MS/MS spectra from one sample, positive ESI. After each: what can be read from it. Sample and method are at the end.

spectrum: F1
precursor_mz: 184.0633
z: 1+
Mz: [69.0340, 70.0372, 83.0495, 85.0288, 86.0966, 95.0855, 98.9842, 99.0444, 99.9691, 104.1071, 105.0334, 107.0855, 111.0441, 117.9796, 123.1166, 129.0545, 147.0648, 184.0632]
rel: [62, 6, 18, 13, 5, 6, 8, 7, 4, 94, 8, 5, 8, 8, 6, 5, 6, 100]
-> Tentatively choline sulfate, C[N+](C)(C)CCOS(=O)(=O)[O-] (C5H13NO4S, [M+H]+). Likely class: Organic sulfuric acids and derivatives. A better scan would help confirm this. Retention 2.4 min.
Candidates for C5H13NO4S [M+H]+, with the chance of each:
  choline sulfate, C[N+](C)(C)CCOS(=O)(=O)[O-], p=0.66
  something else, p=0.34
Fragment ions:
  69.0340 = C4H5O+
  83.0495 = C5H7O+
  85.0288 = C4H5O2+ (loss of CH9NO2S)
  86.0966 = C5H12N+ (loss of H2O4S)
  99.0444 = C5H7O2+ (loss of H7NO2S)
  104.1071 = C5H14NO+ (loss of SO3)
  184.0632 = precursor

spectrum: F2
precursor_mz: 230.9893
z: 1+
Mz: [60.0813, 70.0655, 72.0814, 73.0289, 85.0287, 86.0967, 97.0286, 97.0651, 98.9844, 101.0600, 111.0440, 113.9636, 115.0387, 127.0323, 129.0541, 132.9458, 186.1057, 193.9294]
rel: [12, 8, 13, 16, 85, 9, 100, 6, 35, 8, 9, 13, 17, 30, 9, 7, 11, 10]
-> C6H8KO7+; most likely C6H8O7 as [M+K]+. No structure assigned. This ion alone may not settle the call. Retention 2.4 min.
Fragment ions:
  73.0289 = C3H5O2+
  85.0287 = C4H5O2+
  97.0286 = C5H5O2+
  98.9844 = C2H4KO2+

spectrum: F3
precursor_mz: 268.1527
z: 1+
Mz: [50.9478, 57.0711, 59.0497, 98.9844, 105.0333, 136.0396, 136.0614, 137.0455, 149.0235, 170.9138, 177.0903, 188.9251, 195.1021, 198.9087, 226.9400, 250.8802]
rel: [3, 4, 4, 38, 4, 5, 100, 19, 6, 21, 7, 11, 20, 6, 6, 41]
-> Best ion formula, uncertain: C14H22NO4+. A better scan would help confirm this. Much of the strong signal is not assigned to this ion. Retention 2.4 min.

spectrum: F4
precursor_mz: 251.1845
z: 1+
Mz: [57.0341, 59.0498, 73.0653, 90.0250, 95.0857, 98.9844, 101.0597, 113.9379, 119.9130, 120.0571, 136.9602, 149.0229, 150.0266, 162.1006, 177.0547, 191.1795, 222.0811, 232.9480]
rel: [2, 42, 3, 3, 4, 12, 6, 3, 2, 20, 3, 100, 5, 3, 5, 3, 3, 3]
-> Best ion formula, uncertain: C12H27O5+. The call may need more than this one scan. Much of the strong signal is not assigned to this ion. Retention 2.3 min.

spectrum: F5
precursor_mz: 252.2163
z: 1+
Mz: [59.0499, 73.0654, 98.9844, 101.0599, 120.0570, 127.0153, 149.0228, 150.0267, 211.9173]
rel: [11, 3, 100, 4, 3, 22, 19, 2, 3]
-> Best ion formula, uncertain: C12H30NO4+. The call may need more than this one scan. Much of the strong signal is not assigned to this ion. Retention 2.4 min.

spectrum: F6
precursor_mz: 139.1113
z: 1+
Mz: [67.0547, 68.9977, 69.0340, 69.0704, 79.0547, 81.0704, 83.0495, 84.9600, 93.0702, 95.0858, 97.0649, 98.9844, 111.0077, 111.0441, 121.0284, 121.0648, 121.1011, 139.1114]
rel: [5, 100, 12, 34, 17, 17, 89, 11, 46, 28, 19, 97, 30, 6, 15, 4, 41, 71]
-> C9H15O+; most likely C9H14O as [M+H]+. No structure assigned. Retention 2.4 min.
Candidates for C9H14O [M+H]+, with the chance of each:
  Isophorone, CC1=CC(=O)CC(C)(C)C1, p=0.04
  7-methylocta-1,6-dien-3-one, C=CC(=O)CCC=C(C)C, p=0.04
  Trans,cis-2,6-Nonadienal, CCC=CCCC=CC=O, p=0.03
  something else, p=0.89
Fragment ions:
  67.0547 = C5H7+ (loss of C4H8O)
  69.0340 = C4H5O+ (loss of C5H10)
  69.0704 = C5H9+ (loss of C4H6O)
  79.0547 = C6H7+ (loss of C3H8O)
  81.0704 = C6H9+ (loss of C3H6O)
  83.0495 = C5H7O+ (loss of C4H8)
  93.0702 = C7H9+ (loss of C2H6O)
  95.0858 = C7H11+ (loss of C2H4O)
  97.0649 = C6H9O+ (loss of C3H6)
  121.1011 = C9H13+ (loss of H2O)
  139.1114 = precursor

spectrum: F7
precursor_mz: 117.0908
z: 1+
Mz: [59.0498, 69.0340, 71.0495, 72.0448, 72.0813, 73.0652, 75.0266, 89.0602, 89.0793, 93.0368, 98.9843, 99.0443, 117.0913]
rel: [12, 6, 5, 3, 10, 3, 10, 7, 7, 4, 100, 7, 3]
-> Best ion formula, uncertain: C6H13O2+. Much of the strong signal is not assigned to this ion. Retention 2.4 min.

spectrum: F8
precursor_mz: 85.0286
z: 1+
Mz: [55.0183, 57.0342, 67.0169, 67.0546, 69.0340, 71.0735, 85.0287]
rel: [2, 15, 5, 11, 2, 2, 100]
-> C4H5O2+; most likely C4H4O2 as [M+H]+. No structure assigned. Retention 2.3 min.
Fragment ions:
  55.0183 = C3H3O+ (loss of CH2O)
  57.0342 = C3H5O+ (loss of CO)
  67.0169 = C4H3O+ (loss of H2O)
  85.0287 = precursor

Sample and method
The study covers: Bacteria, Fungi
Mass spectrometer: Q Exactive Plus
Preparation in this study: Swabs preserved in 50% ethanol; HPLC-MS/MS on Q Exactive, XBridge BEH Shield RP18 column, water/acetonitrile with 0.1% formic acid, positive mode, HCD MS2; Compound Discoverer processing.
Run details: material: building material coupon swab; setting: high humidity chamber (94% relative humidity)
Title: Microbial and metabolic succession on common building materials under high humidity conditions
